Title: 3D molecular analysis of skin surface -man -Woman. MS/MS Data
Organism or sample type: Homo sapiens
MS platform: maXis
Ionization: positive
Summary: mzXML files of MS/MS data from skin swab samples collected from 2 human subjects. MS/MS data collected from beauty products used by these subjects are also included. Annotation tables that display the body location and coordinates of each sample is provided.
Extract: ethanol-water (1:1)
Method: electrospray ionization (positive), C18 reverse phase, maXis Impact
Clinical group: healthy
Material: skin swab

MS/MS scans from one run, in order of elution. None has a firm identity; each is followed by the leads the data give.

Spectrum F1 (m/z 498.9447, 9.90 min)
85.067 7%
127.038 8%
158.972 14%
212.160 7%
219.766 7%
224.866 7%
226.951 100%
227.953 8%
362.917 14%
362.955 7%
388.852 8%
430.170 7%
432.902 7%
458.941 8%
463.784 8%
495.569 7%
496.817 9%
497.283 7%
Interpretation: Likely inorganic or metal-containing ion.

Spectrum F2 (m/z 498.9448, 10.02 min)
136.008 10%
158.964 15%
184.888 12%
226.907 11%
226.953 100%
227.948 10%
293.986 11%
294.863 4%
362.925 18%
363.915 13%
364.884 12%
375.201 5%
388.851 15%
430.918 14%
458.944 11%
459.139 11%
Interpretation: Likely inorganic or metal-containing ion.

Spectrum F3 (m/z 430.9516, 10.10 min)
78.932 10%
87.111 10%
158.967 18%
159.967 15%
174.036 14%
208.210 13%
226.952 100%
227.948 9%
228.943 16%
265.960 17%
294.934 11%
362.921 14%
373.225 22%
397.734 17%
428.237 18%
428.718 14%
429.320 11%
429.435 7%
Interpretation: Likely inorganic or metal-containing ion.

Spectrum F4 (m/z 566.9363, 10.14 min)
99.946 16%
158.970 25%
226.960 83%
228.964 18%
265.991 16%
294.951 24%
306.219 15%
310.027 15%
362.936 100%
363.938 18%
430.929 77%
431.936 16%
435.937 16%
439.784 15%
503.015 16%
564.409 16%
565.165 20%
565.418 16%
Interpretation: Likely inorganic or metal-containing ion.
